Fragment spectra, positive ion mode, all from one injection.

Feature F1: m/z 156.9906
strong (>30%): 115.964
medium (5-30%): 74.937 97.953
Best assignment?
Likely inorganic or metal-containing ion. tR 14.3 min.

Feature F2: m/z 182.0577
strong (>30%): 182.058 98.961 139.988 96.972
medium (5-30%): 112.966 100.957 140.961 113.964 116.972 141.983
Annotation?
Likely inorganic or metal-containing ion. A better scan would help confirm this. tR 14.2 min.

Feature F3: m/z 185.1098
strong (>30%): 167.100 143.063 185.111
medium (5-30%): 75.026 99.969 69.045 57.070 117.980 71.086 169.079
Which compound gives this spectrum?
Losses from the precursor: H2O to 167.100, C3H6 to 143.063. Small ions: 71.086 C5H11+, 69.045 C3H5N2+, 57.070 C4H9+. tR 14.1 min.

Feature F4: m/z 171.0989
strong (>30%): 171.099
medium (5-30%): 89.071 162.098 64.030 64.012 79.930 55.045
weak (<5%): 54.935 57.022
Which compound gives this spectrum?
Composition C7H16NaO3+; not identified further. Another ion of the same compound would help confirm this. tR 13.8 min.

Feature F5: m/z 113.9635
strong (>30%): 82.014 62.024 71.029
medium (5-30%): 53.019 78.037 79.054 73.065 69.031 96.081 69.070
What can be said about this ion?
Unassigned. tR 14.3 min.

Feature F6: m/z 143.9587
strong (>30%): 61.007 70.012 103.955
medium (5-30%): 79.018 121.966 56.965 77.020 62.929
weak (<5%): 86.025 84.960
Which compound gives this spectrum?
Likely inorganic or metal-containing ion. A better scan would help confirm this. tR 14.4 min.

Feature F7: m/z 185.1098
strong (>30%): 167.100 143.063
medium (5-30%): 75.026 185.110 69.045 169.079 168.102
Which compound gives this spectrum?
Losses from the precursor: H2O to 167.100, C3H6 to 143.063. Small ions: 69.045 C3H5N2+. tR 13.8 min.

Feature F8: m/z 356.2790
strong (>30%): 161.096 [C11H13O+] 249.184 177.091 [C11H13O2+] 176.119 [C12H16O+•]
medium (5-30%): 118.077 228.054 234.977 75.026 123.833 247.852
Best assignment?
Tentatively 1,4-bis(2-tert-butylperoxypropan-2-yl)benzene, CC(C)(C)OOC(C)(C)c1ccc(C(C)(C)OOC(C)(C)C)cc1 (C20H34O4, [M+NH4]+). tR 13.8 min.
Structure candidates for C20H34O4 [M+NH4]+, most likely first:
- 55% 1,4-bis(2-tert-butylperoxypropan-2-yl)benzene, CC(C)(C)OOC(C)(C)c1ccc(C(C)(C)OOC(C)(C)C)cc1
- 45% other

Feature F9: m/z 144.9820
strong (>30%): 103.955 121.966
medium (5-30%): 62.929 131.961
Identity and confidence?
Likely inorganic or metal-containing ion. tR 13.9 min.

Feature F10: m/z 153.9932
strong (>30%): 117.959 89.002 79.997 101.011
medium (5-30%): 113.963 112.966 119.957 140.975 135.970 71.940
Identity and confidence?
Likely inorganic or metal-containing ion. A better scan would help confirm this. tR 14.2 min.

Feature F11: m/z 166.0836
strong (>30%): 166.084 [C7H13NNaO2+ (precursor)] 73.065 [C4H9O+ (C3H4NNaO lost)]
medium (5-30%): 59.049 [C3H7O+]
weak (<5%): 142.967 100.112 119.891
Identity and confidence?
Ion C7H13NNaO2+, likely [M+Na]+ of C7H13NO2; structure open. Another ion of the same compound would help confirm this. tR 14.1 min.

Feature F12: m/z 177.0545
strong (>30%): 149.023 [C8H5O3+ (C2H4 lost)]
medium (5-30%): 80.996 [C4HO2+ (C6H8O lost)] 79.114
Identity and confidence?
Composition C10H9O3+; not identified further. tR 13.5 min.
Structure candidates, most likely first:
- 29% Monoethyl phthalate, CCOC(=O)c1ccccc1C(=O)O as [M+H-H2O]+
- 4% 2-ethoxybicyclo[4.2.0]octa-1(6),2,4-triene-7,8-dione, CCOc1cccc2c(=O)c(=O)c12 as [M+H]+
- 67% other

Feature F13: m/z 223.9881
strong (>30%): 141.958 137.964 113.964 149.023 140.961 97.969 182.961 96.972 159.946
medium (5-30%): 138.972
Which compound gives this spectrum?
Likely inorganic or metal-containing ion. tR 14.3 min.

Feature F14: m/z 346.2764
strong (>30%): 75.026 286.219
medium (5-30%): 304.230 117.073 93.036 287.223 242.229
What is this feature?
Losses from the precursor: C3H6 to 304.230. Candidate ion formulas, none certain: C19H40NO2S+, score 0.22. tR 13.9 min.

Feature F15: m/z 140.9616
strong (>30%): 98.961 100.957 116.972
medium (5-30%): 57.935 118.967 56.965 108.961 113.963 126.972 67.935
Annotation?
Likely inorganic or metal-containing ion. tR 14.3 min.

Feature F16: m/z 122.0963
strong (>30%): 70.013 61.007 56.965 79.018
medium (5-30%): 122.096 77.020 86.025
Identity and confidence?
Tentative composition C8H12N+. A better scan would help confirm this. Much of the strong signal is not assigned to this ion. tR 14.2 min.

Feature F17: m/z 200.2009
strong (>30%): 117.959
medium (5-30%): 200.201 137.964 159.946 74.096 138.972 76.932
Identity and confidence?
Likely inorganic or metal-containing ion. tR 14.3 min.

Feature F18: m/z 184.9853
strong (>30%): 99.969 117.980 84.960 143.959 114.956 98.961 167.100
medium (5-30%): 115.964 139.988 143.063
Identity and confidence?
Likely inorganic or metal-containing ion. tR 14.3 min.

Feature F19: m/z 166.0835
strong (>30%): 73.065 [C4H9O+ (C3H4NNaO lost)] 166.084 [C7H13NNaO2+ (precursor)] 59.049 [C3H7O+]
medium (5-30%): 79.895 87.947 56.910 50.024
Identity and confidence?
Tentative composition C7H13NNaO2+. A better scan would help confirm this. tR 13.7 min.

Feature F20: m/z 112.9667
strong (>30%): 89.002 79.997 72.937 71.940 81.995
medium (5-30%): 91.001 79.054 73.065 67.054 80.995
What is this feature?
Not annotated. tR 14.4 min.

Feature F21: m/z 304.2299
strong (>30%): 286.219 [C16H32NOS+ (H2O lost)] 304.229 [C16H34NO2S+ (precursor)]
medium (5-30%): 69.070 [C5H9+] 111.117 [C8H15+] 246.019 75.026 [C3H7S+] 85.992 116.856 84.912 64.940
Which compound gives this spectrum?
Tentative composition C16H34NO2S+. A better scan would help confirm this. tR 13.6 min.
Structure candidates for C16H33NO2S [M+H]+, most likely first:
- 27% 4-[[methyl(9-sulfanylnonyl)amino]methyl]oxan-4-ol, CN(CCCCCCCCCS)CC1(O)CCOCC1
- 73% other

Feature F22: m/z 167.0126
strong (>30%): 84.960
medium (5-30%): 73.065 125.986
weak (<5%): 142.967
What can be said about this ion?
Likely inorganic or metal-containing ion. tR 14.2 min.

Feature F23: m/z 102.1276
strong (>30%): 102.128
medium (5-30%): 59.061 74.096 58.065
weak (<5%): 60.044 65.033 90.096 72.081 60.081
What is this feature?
Ion C6H16N+, likely [M+H]+ of C6H15N; structure open. tR 13.8 min.

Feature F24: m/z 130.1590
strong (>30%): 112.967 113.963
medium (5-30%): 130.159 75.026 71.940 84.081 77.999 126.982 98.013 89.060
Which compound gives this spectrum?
Composition C8H20N+; not identified further. A better scan would help confirm this. Much of the strong signal is not assigned to this ion. tR 14.2 min.

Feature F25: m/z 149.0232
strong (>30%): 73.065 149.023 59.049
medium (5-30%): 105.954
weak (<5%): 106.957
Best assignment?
Composition C8H5O3+; not identified further. A better scan would help confirm this. Much of the strong signal is not assigned to this ion. tR 13.5 min.

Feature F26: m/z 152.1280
strong (>30%): 73.065 [C4H9O+ from *CCOCC] 89.060 [C4H9O2+ (C2H9NO lost)] 135.101 [C6H15O3+ (NH3 lost)]
medium (5-30%): 117.091 [C6H13O2+ (H2O + NH3 lost)]
Which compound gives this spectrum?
Likely 2-(2-Ethoxyethoxy)ethanol, CCOCCOCCO (C6H14O3, [M+NH4]+). tR 13.7 min.
Structure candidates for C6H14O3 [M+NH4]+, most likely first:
- 80% 2-(2-Ethoxyethoxy)ethanol, CCOCCOCCO
- 20% other

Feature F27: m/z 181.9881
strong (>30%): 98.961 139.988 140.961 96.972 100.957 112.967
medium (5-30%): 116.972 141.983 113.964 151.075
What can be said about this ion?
Likely inorganic or metal-containing ion. tR 14.2 min.

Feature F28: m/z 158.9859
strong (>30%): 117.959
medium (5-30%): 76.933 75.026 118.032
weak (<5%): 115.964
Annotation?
Likely inorganic or metal-containing ion. tR 14.3 min.

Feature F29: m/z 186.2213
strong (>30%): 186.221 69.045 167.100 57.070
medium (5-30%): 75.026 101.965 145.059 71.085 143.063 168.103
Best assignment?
Tentative composition C12H28N+. A better scan would help confirm this. Much of the strong signal is not assigned to this ion. tR 14.2 min.

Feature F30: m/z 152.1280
strong (>30%): 73.065 [C4H9O+ (C2H9NO2 lost)] 89.060 [C4H9O2+ (C2H9NO lost)] 115.964 135.101 [C6H15O3+ (NH3 lost)] 88.004
medium (5-30%): 78.999 117.959 117.091 [C6H13O2+ (H2O + NH3 lost)] 138.979 100.014
What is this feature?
Tentatively 2-(2-Ethoxyethoxy)ethanol, CCOCCOCCO (C6H14O3, [M+NH4]+). Class: Organooxygen compounds. tR 14.1 min.
Structure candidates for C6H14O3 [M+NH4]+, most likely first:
- 67% 2-(2-Ethoxyethoxy)ethanol, CCOCCOCCO
- 33% other

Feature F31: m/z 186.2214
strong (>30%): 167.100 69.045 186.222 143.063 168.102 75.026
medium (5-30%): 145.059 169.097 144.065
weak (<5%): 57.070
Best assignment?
Tentative composition C12H28N+. A better scan would help confirm this. Much of the strong signal is not assigned to this ion. tR 13.5 min.

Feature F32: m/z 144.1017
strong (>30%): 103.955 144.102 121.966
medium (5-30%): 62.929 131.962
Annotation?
Tentative composition C7H14NO2+. Much of the strong signal is not assigned to this ion. tR 13.8 min.

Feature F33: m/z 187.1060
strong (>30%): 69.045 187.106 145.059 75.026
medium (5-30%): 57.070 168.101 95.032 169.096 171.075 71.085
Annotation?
Losses from the precursor: C3H6 to 145.059. Small ions: 71.085 C5H11+, 69.045 C3H5N2+, 57.070 C4H9+. tR 14.0 min.

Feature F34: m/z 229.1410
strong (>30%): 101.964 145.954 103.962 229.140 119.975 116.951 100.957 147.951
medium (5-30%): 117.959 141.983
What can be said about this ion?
Likely inorganic or metal-containing ion. tR 14.3 min.

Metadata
Listed for the study as a whole: Aspergillaceae sp., Meruliaceae sp.
Mass spectrometer: Q Exactive Plus
Sample: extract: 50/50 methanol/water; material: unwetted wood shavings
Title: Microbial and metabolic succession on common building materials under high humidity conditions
